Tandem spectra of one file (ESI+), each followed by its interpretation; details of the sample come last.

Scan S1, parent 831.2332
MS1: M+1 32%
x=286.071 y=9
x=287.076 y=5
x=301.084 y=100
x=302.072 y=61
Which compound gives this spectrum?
Best ion formula, uncertain: C39H43O20+. A better scan would help confirm this. It comes off at 2288 s. Collision energy 35.

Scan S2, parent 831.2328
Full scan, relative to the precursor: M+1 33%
x=286.060 y=11
x=287.132 y=5
x=301.092 y=100 C13H17O8+
x=302.074 y=66
What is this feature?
Best ion formula, uncertain: C39H43O20+. A better scan would help confirm this. It comes off at 2290 s. Collision energy 35.
Structure candidates for C39H43O20 [M]+, most likely first: Alatanin 2, COc1cc(-c2[o+]c3cc(O)cc(O)c3cc2OC2OC(COC3OC(CO)C(O)C(O)C3O)C(OC(=O)C=Cc3cc(OC)c(O)c(OC)c3)C(O)C2O)ccc1O: 0.17 | none of these: 0.83

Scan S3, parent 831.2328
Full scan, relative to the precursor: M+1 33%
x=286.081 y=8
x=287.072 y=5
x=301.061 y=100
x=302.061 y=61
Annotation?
Best ion formula, uncertain: C39H43O20+. A better scan would help confirm this. Some main peaks are unassigned, so the spectrum may be mixed. It comes off at 2292 s. Collision energy 35.

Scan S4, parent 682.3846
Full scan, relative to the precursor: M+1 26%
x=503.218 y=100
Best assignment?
Ranked ion formulas (unconfirmed): C41H52N3O6+ (94% of fragment height). It comes off at 2303 s. Collision energy 35.

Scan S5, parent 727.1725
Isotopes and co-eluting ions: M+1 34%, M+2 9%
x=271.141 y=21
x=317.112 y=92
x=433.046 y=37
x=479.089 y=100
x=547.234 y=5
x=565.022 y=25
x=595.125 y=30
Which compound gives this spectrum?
Ranked ion formulas (unconfirmed): C23H41N2O20P2+ (100% of fragment height). It comes off at 2303 s. Collision energy 35.

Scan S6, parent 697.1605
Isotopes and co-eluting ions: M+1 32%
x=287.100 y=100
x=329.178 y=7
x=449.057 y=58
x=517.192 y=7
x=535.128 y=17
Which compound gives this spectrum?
The ion is C30H33O19+. A better scan would help confirm this. It comes off at 2305 s. Collision energy 35.

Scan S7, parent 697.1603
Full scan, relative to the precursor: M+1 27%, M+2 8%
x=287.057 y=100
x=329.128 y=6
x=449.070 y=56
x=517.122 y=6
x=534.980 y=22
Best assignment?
The ion is C30H33O19+. A better scan would help confirm this. It comes off at 2307 s. Collision energy 35.

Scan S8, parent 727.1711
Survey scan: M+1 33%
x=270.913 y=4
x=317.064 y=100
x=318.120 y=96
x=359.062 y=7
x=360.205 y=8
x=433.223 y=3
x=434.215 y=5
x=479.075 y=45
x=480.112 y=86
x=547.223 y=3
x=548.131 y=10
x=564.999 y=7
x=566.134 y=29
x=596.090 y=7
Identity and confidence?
Not annotated. It comes off at 2308 s. Collision energy 35.

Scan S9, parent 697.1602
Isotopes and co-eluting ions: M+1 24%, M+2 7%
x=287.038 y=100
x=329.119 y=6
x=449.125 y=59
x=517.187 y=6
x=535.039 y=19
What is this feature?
The ion is C30H33O19+. A better scan would help confirm this. It comes off at 2309 s. Collision energy 35.

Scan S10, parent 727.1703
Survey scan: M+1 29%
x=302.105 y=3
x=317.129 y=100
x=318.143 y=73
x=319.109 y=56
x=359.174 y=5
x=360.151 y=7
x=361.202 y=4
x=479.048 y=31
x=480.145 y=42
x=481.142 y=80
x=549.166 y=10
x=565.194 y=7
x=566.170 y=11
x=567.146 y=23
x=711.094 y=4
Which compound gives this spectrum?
The ion is C31H35O20+. A better scan would help confirm this. It comes off at 2313 s. Collision energy 35.

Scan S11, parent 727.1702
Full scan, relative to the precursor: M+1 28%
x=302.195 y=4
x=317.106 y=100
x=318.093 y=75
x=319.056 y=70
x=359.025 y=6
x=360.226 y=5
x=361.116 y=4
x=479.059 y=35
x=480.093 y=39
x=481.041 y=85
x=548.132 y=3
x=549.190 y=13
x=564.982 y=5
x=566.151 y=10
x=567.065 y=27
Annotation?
The ion is C31H35O20+. A better scan would help confirm this. It comes off at 2314 s. Collision energy 35.

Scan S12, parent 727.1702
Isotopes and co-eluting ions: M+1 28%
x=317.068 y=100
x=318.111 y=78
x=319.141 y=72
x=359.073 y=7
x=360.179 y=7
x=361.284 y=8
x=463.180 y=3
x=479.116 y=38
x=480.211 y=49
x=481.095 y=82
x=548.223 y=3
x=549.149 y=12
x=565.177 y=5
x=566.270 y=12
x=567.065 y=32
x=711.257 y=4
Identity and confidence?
The ion is C31H35O20+. A better scan would help confirm this. It comes off at 2315 s. Collision energy 35.

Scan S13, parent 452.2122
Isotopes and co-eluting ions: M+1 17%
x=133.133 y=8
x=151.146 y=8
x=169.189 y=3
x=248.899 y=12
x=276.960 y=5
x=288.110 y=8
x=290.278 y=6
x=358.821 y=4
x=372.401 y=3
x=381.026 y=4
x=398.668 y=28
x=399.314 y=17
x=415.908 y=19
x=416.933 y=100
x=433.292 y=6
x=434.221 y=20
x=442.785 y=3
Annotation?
Best ion formula, uncertain: C19H34NO11+. Some main peaks are unassigned, so the spectrum may be mixed. It comes off at 2321 s. Collision energy 35.

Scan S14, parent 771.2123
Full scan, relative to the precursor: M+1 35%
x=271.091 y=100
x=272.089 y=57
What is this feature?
Best ion formula, uncertain: C37H39O18+. A better scan would help confirm this. Some main peaks are unassigned, so the spectrum may be mixed. It comes off at 2322 s. Collision energy 35.

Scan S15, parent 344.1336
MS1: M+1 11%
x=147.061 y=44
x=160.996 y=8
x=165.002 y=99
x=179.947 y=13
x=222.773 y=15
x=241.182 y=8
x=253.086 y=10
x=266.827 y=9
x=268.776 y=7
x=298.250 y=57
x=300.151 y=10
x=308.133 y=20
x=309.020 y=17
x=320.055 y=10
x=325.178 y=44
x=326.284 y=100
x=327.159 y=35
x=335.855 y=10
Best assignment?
The ion is C15H22NO8+. A better scan would help confirm this. Some main peaks are unassigned, so the spectrum may be mixed. It comes off at 2325 s. Collision energy 35.

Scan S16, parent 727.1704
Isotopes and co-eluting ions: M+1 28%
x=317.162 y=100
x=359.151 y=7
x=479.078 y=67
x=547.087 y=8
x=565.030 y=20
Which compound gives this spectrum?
Best ion formula, uncertain: C31H35O20+. A better scan would help confirm this. It comes off at 2329 s. Collision energy 35.

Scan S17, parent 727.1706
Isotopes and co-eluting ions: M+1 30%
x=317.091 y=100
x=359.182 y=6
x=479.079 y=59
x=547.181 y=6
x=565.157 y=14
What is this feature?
The ion is C31H35O20+. A better scan would help confirm this. Some main peaks are unassigned, so the spectrum may be mixed. It comes off at 2330 s. Collision energy 35.

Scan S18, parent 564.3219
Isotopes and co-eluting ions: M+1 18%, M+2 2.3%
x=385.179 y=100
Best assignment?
Ranked ion formulas (unconfirmed): C27H52NO7P2+ (92% of fragment height). It comes off at 2330 s. Collision energy 35.

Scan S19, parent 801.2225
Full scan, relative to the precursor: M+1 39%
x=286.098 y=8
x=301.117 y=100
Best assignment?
The ion is C38H41O19+. A better scan would help confirm this. Some main peaks are unassigned, so the spectrum may be mixed. It comes off at 2332 s. Collision energy 35.

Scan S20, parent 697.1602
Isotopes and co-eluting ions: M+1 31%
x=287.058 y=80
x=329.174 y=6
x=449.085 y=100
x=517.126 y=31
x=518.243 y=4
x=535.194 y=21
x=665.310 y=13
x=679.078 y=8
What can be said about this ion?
Best ion formula, uncertain: C30H33O19+. A better scan would help confirm this. Some main peaks are unassigned, so the spectrum may be mixed. It comes off at 2332 s. Collision energy 35.

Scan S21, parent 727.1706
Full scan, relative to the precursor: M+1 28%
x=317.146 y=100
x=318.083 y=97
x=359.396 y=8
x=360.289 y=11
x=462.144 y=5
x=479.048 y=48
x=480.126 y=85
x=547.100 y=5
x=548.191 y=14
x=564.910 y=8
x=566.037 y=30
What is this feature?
The ion is C31H35O20+. A better scan would help confirm this. It comes off at 2333 s. Collision energy 35.

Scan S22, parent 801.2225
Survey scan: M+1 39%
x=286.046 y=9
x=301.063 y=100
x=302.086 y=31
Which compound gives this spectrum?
C38H41O19+; most likely C38H41O19 as [M]+. No structure assigned. A better scan would help confirm this. It comes off at 2333 s. Collision energy 35.
Structure candidates for C38H41O19 [M]+, most likely first: COc1cc(C=CC(=O)OCC2OC(Oc3cc4c(OC5OC(CO)C(O)C(O)C5O)cc(O)cc4[o+]c3-c3ccc(O)c(OC)c3)C(O)C(O)C2O)ccc1O (in silico): 0.07 | COc1cc(C=CC(=O)OCC2OC(OCC3OC(Oc4cc5c(O)cc(O)cc5[o+]c4-c4ccc(O)c(OC)c4)C(O)C(O)C3O)C(O)C(O)C2O)ccc1O (in silico): 0.03 | none of these: 0.90

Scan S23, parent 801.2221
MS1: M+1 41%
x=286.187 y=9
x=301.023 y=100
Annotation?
The ion is C38H41O19+. A better scan would help confirm this. Some main peaks are unassigned, so the spectrum may be mixed. It comes off at 2334 s. Collision energy 35.

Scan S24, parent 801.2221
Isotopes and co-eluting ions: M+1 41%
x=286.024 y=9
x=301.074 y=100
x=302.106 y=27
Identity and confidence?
The ion is C38H41O19+. A better scan would help confirm this. It comes off at 2334 s. Collision energy 35.

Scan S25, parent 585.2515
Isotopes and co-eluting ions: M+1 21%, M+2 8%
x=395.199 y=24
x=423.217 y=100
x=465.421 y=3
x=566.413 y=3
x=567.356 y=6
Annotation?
Ranked ion formulas (unconfirmed): C22H42N4O12P+ (47% of fragment height). It comes off at 2334 s. Collision energy 35.

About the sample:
Listed for the study as a whole: Petroselinum crispum, blank sample
MS platform: LTQ-FT (Thermo Fisher Scientific)
Sample: cultivar: Paramount; treatment: greenhouse grown; organism: Petroselinum crispum; tissue: shoot
Study: LC-MS analysis of parsley
Repository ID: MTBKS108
